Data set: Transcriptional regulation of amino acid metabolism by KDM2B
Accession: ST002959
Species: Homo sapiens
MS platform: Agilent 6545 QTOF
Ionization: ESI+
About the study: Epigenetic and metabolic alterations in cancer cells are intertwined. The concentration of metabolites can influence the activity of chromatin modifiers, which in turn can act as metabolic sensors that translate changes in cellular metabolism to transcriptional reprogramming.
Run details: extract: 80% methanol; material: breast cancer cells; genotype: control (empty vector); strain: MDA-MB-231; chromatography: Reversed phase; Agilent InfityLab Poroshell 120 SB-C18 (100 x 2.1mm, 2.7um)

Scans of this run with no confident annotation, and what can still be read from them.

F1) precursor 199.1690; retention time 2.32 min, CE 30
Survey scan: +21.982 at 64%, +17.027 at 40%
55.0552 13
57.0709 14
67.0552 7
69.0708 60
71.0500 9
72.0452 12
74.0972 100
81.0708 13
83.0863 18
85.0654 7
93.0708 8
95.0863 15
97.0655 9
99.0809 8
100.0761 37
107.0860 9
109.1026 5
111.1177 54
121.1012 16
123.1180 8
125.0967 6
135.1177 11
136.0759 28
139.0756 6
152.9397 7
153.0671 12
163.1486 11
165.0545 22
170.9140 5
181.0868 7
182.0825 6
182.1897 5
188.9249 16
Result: Likely formula C12H22O2 ([M+H]+, ion C12H23O2+).

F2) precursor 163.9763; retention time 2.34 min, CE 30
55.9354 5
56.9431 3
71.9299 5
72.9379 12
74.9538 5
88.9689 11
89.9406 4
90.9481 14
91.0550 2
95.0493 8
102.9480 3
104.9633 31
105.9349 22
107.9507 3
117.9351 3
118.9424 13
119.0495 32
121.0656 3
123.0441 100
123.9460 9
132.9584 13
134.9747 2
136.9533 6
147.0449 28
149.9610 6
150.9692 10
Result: Reads as inorganic or metal-containing ion. (p = 0.80)

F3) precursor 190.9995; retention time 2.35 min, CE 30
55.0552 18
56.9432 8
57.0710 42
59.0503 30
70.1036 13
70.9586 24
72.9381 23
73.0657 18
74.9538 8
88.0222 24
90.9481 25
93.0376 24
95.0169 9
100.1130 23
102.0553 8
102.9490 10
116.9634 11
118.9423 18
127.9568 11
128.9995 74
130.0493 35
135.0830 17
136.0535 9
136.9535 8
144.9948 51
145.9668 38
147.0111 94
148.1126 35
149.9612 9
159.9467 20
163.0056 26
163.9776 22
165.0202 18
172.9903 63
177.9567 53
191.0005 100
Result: Probably not a sample metabolite as such: iron adduct ion, FeC5H11O4+. (p = 0.97)

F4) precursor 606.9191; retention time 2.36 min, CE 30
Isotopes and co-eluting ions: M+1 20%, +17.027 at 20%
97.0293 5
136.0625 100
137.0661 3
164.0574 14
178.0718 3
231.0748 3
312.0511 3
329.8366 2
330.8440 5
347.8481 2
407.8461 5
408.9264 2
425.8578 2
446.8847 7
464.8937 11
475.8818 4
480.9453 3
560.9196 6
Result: Small ions: 164.0574 C6H6N5O+, 136.0625 C5H6N5+, 97.0293 C5H5O2+. No formula scored well. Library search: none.

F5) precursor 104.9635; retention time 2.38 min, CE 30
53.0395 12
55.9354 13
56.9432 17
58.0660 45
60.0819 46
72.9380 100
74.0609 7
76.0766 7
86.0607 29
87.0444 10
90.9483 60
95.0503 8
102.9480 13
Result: Probably not a sample metabolite as such: iron adduct ion, FeCH5O2+. (p = 0.97)

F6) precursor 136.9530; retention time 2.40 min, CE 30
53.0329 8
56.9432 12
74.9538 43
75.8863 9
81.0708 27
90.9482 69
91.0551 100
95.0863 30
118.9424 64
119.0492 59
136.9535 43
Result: Probably not a sample metabolite as such: iron adduct ion, FeCH5O4+. (p = 0.95)

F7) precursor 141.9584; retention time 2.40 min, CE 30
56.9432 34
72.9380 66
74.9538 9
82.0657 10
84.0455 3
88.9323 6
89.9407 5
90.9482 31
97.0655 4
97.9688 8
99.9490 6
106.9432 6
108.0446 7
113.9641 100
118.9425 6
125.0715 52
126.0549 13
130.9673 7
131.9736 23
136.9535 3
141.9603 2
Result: Reads as inorganic or metal-containing ion. (p = 0.80)

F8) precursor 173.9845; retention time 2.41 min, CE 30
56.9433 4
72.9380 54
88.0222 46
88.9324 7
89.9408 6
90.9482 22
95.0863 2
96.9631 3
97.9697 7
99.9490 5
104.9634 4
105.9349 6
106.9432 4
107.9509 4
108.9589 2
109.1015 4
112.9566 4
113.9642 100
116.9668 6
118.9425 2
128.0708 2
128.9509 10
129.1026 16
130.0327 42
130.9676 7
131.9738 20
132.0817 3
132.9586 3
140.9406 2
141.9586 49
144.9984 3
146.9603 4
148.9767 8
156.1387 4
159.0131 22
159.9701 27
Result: Reads as inorganic or metal-containing ion. (p = 0.80)

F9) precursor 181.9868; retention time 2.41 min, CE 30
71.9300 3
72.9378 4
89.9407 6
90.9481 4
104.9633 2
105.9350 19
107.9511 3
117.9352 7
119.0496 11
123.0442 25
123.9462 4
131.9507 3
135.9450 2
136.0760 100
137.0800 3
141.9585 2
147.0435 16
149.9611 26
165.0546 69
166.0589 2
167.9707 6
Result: Reads as inorganic or metal-containing ion. (p = 0.80)

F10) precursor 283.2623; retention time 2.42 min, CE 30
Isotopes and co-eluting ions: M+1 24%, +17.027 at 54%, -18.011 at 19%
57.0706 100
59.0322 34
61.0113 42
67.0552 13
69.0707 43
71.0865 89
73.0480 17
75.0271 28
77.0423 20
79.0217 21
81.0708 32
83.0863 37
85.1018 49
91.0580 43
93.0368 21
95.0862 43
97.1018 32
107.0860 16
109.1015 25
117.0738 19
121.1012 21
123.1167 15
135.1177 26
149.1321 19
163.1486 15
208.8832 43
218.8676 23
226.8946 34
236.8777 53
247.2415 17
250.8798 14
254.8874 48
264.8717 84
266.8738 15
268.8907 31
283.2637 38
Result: The ion is C18H35O2+.

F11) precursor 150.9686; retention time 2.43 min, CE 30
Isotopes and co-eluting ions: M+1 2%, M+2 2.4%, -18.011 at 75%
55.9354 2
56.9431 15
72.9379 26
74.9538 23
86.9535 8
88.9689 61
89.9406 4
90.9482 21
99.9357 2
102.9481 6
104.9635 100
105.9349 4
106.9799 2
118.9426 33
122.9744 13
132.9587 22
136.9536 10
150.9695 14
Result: Reads as inorganic or metal-containing ion. (p = 0.80)

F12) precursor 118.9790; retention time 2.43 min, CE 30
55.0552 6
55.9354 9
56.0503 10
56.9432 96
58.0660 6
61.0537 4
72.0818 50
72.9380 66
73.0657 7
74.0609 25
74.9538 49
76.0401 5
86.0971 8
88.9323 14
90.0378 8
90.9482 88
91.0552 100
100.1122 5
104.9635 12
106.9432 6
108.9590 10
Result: Reads as inorganic or metal-containing ion. (p = 0.80)

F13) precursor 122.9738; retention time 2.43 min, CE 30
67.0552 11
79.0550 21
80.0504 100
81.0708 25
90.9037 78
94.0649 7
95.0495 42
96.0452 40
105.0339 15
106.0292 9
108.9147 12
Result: No formula scored well. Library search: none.

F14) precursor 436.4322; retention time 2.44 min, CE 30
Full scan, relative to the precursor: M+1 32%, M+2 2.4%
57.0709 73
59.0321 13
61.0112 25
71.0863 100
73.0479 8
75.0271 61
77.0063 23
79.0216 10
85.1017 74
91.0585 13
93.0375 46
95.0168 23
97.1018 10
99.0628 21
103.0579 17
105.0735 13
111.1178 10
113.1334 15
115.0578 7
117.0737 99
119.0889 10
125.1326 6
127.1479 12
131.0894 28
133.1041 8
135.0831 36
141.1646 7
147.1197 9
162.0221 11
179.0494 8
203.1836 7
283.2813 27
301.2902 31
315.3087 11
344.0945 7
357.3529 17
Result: Small ions: 141.1646 C10H21+, 125.1326 C9H17+, 113.1334 C8H17+, 111.1178 C8H15+, 97.1018 C7H13+, 85.1017 C6H13+, 71.0863 C5H11+. No formula scored well. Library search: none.

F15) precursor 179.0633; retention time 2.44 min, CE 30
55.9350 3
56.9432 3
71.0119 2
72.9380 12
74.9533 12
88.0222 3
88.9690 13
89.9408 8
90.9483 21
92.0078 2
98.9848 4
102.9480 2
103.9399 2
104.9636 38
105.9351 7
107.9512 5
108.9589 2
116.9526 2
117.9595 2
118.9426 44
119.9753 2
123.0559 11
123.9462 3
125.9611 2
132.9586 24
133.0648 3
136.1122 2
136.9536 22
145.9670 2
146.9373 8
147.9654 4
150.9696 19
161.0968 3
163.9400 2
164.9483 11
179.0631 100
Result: Reads as inorganic or metal-containing ion. (p = 0.80)
